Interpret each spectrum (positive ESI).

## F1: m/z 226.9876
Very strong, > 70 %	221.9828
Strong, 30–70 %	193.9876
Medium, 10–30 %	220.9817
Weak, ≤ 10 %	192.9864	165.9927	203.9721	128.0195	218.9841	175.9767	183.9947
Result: Reads as inorganic or metal-containing ion. Confidence 0.80. Observed at 34 s.

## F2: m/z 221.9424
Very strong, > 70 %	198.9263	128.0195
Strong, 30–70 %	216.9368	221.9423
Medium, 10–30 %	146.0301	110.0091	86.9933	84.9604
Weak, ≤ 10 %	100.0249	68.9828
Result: Reads as metal adduct ion. Confidence 0.58. Observed at 39 s.

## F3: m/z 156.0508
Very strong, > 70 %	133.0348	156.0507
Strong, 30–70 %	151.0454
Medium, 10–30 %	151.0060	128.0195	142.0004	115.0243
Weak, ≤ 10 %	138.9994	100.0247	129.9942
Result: Likely magnesium adduct ion: MgC5H10NO3+. This scan alone may not settle the call. Confidence 0.71. Observed at 35 s.

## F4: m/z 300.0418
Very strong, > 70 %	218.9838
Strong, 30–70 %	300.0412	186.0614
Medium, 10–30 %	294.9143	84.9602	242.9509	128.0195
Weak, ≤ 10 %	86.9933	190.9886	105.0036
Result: Reads as inorganic or metal-containing ion. This scan alone may not settle the call. Confidence 0.78. Observed at 34 s.

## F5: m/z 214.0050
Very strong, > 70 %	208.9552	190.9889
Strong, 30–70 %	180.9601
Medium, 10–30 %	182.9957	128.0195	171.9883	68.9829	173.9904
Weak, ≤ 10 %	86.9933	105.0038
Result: Reads as inorganic or metal-containing ion. This scan alone may not settle the call. Confidence 0.78. Observed at 34 s.

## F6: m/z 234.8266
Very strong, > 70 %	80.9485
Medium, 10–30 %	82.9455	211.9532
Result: Reads as inorganic or metal-containing ion. Confidence 0.80. Observed at 38 s.

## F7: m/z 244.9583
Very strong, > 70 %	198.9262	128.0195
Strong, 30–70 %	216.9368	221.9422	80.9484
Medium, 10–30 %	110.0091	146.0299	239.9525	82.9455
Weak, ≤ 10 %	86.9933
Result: Reads as inorganic or metal-containing ion. Confidence 0.80. Observed at 39 s.

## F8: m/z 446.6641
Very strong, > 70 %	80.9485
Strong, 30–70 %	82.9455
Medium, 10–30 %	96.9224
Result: Reads as inorganic or metal-containing ion. Confidence 0.80. Observed at 39 s.

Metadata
Source given for the study: environmental samples
Mass spectrometer: Q Exactive HF
Preparation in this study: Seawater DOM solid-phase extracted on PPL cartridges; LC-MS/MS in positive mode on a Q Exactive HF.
Method: LC-MS/MS positive mode, Q Exactive HF
Material: seawater dissolved organic matter
Extract: PPL solid-phase extraction
Setting: incubation experiment E3
Data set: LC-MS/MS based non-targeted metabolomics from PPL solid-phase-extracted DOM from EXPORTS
Keywords: DOM, LC-MS/MS
Accession: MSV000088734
